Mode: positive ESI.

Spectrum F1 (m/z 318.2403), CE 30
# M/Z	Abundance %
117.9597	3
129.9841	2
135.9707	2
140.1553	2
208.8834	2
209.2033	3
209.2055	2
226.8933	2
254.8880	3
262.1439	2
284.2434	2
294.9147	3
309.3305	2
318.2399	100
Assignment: Ion formula C18H33NNaO2+; adduct and structure open. Another ion of the same compound would help confirm this.

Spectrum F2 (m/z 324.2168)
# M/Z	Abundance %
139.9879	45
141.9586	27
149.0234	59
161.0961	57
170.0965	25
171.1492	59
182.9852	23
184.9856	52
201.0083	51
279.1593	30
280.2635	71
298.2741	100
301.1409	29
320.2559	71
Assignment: Best ion formula, uncertain: C18H30NO4+. Much of the strong signal is not assigned to this ion.

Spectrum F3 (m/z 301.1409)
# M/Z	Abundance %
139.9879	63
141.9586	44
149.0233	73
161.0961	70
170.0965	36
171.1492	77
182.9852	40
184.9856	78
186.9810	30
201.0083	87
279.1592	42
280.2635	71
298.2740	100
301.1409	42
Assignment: Likely formula C16H22O4 ([M+Na]+, ion C16H22NaO4+). Much of the strong signal is not assigned to this ion.

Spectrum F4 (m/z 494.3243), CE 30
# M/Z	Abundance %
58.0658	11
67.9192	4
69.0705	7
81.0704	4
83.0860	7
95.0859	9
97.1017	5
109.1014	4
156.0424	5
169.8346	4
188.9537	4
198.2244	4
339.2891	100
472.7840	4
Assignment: Likely formula C24H48NO7P ([M+H]+, ion C24H49NO7P+).

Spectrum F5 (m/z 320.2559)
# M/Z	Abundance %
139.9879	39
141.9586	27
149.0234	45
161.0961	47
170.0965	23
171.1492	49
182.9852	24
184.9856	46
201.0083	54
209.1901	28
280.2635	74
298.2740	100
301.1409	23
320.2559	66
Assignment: Ion formula C18H35NNaO2+; adduct and structure open. Another ion of the same compound would help confirm this. Much of the strong signal is not assigned to this ion.

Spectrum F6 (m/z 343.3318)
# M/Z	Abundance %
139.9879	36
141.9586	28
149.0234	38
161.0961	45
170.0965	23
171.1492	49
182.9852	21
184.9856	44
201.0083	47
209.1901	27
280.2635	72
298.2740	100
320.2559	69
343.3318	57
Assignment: Losses from the precursor: C2H7N to 298.2740. No confident formula. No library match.

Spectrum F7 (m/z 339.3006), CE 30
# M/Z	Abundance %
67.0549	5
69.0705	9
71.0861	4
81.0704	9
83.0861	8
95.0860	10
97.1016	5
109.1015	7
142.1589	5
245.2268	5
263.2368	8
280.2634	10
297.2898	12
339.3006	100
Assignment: Ion formula C20H39N2O2+; adduct and structure open.
Assigned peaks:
339.3006 C20H39N2O2+ precursor
280.2634 C18H34NO+ loss of C2H5NO
263.2368 C18H31O+ loss of C2H8N2O
245.2268 C18H29+ loss of C2H10N2O2
142.1589 C9H20N+ loss of C11H19NO2
109.1015 C8H13+
97.1016 C7H13+
95.0860 C7H11+
83.0861 C6H11+
81.0704 C6H9+
71.0861 C5H11+
69.0705 C5H9+
67.0549 C5H7+

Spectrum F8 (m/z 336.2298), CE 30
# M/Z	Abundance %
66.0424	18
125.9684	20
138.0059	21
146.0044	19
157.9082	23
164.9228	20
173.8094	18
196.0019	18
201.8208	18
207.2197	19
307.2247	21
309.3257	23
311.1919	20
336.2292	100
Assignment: Ion formula C18H35KNO2+; adduct and structure open. Another ion of the same compound would help confirm this. Much of the strong signal is not assigned to this ion.

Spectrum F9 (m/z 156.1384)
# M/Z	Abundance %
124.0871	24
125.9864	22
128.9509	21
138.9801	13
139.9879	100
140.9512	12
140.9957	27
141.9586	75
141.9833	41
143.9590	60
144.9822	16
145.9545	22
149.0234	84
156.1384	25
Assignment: Best ion formula, uncertain: C9H18NO+. Much of the strong signal is not assigned to this ion.

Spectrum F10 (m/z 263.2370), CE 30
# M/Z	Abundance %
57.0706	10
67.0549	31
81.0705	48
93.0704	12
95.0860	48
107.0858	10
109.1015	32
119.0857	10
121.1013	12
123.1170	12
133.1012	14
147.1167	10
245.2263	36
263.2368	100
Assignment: Ion formula C18H31O+; adduct and structure open.
Assigned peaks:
263.2368 C18H31O+ precursor
245.2263 C18H29+ loss of H2O
147.1167 C11H15+ loss of C7H16O
133.1012 C10H13+ loss of C8H18O
123.1170 C9H15+ loss of C9H16O
121.1013 C9H13+ loss of C9H18O
119.0857 C9H11+ loss of C9H20O
109.1015 C8H13+ loss of C10H18O
107.0858 C8H11+ loss of C10H20O
95.0860 C7H11+ loss of C11H20O
93.0704 C7H9+ loss of C11H22O
81.0705 C6H9+ loss of C12H22O
67.0549 C5H7+ loss of C13H24O
57.0706 C4H9+

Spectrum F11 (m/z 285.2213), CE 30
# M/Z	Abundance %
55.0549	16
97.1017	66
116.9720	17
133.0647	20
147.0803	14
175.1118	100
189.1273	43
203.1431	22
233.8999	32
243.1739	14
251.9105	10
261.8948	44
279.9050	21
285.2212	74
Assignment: Likely formula C20H28O ([M+H]+, ion C20H29O+).
Assigned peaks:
285.2212 C20H29O+ precursor
203.1431 C14H19O+ loss of C6H10
189.1273 C13H17O+ loss of C7H12
175.1118 C12H15O+ loss of C8H14
147.0803 C10H11O+ loss of C10H18
133.0647 C9H9O+ loss of C11H20
97.1017 C7H13+ loss of C13H16O
55.0549 C4H7+

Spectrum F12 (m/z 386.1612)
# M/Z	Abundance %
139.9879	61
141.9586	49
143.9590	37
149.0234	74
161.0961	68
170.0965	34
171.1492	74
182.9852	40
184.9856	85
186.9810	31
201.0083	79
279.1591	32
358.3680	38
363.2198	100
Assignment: Small ions: 170.0965 C12H12N+, 161.0961 C11H13O+, 149.0234 C8H5O3+. Commonly read as 149.0234 (phthalate), though other structures fit. No confident formula. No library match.

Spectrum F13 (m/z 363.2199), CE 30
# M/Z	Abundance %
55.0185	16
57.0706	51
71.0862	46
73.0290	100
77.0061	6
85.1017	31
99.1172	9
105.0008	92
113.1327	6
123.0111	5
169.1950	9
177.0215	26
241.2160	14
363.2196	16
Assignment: Best ion formula, uncertain: C18H35O5S+.
Structure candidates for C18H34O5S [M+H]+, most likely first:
0.17 CCCCCCCCCCCCOC(=O)CCS(=O)CCC(=O)O (in silico)
0.83 not listed
Assigned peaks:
363.2196 C18H35O5S+ precursor
241.2160 C15H29O2+ loss of C3H6O3S
177.0215 C6H9O4S+ loss of C12H26O
169.1950 C12H25+ loss of C6H10O5S
123.0111 C3H7O3S+
113.1327 C8H17+
105.0008 C3H5O2S+
99.1172 C7H15+
85.1017 C6H13+
77.0061 C2H5OS+
73.0290 C3H5O2+
71.0862 C5H11+
57.0706 C4H9+
55.0185 C3H3O+

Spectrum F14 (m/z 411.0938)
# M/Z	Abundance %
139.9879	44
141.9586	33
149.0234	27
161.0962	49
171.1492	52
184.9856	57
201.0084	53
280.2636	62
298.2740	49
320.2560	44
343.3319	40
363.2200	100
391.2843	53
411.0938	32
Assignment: Small ions: 171.1492 C9H19N2O+, 161.0962 C11H13O+, 149.0234 C8H5O3+. Commonly read as 149.0234 (phthalate), though other structures fit. No confident formula. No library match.

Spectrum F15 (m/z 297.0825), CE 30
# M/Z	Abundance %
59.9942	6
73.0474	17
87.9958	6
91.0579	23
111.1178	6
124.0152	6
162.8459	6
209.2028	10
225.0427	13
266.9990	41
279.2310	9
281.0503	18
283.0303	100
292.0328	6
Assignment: Likely iron adduct ion: FeC10H25O4S+.

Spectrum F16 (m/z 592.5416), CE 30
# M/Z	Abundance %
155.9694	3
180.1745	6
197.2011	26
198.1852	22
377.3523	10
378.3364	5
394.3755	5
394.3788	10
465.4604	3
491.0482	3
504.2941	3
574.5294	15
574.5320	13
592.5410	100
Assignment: Losses from the precursor: H2O to 574.5320. No confident formula. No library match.

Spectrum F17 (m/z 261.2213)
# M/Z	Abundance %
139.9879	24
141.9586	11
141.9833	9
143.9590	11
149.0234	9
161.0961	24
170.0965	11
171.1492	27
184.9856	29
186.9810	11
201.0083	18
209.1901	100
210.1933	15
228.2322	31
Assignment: Best ion formula, uncertain: C18H29O+. Much of the strong signal is not assigned to this ion.

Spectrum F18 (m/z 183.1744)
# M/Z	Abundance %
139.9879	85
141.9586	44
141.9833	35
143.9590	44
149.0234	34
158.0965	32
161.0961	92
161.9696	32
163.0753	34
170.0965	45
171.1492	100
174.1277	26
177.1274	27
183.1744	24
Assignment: Best ion formula, uncertain: C12H23O+. A better scan would help confirm this. Much of the strong signal is not assigned to this ion.

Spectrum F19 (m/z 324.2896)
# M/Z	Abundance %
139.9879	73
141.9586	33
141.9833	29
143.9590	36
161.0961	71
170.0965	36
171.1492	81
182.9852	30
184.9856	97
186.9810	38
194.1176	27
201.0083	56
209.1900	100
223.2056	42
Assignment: Best ion formula, uncertain: C20H38NO2+. Much of the strong signal is not assigned to this ion.

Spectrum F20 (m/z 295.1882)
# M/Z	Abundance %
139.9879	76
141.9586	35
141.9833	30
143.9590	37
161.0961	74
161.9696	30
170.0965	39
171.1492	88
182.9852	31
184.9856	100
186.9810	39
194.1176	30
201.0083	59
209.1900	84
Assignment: Small ions: 170.0965 C12H12N+. No confident formula. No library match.

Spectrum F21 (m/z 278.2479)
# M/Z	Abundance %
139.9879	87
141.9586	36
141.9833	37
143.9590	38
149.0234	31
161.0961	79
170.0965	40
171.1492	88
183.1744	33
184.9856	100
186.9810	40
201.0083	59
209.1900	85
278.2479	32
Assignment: Ion formula C18H32NO+; adduct and structure open. A better scan would help confirm this. Much of the strong signal is not assigned to this ion.

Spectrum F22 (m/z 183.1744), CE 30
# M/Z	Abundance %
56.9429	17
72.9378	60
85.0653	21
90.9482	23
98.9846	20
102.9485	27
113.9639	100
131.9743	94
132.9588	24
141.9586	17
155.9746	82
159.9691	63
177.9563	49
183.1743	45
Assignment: Likely formula C12H22O ([M+H]+, ion C12H23O+). Much of the strong signal is not assigned to this ion.

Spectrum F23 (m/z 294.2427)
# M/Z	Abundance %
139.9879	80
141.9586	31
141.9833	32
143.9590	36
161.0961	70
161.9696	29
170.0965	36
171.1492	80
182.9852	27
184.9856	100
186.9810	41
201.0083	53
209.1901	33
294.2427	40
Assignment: Best ion formula, uncertain: C18H32NO2+. Much of the strong signal is not assigned to this ion.

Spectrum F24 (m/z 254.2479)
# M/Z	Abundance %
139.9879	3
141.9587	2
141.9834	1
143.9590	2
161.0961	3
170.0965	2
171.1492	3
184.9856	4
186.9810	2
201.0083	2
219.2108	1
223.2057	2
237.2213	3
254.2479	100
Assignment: Best ion formula, uncertain: C16H32NO+.

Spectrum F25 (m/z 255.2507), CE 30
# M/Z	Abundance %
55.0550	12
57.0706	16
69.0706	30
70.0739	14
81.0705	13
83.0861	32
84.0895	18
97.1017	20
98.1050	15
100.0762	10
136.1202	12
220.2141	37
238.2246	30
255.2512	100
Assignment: Best ion formula, uncertain: C16H32NO+. The selected precursor is its M+1 isotope peak.

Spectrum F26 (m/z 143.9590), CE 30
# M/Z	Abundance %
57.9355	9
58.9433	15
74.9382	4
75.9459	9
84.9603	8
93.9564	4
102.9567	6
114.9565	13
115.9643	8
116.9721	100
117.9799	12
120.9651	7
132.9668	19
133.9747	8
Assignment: Reads as inorganic or metal-containing ion.

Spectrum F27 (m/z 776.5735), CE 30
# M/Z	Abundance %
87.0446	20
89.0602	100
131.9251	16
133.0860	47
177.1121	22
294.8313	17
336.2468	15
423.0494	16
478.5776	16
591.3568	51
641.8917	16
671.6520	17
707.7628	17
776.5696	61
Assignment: Small ions: 133.0860 C6H13O3+, 89.0602 C4H9O2+, 87.0446 C4H7O2+. Commonly read as 133.0860 (polyethylene glycol unit), 89.0602 (polyethylene glycol unit), though other structures fit. No confident formula. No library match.

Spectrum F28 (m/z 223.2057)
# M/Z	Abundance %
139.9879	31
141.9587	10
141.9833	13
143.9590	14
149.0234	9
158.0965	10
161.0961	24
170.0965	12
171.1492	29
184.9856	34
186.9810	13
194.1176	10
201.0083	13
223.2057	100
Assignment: Ion formula C15H27O+; adduct and structure open. A better scan would help confirm this. Much of the strong signal is not assigned to this ion.

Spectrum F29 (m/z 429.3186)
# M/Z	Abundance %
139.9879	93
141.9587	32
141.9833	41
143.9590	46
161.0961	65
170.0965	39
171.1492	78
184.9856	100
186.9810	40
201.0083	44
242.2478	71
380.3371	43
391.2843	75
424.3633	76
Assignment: Small ions: 170.0965 C12H12N+, 161.0961 C11H13O+. No confident formula. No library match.
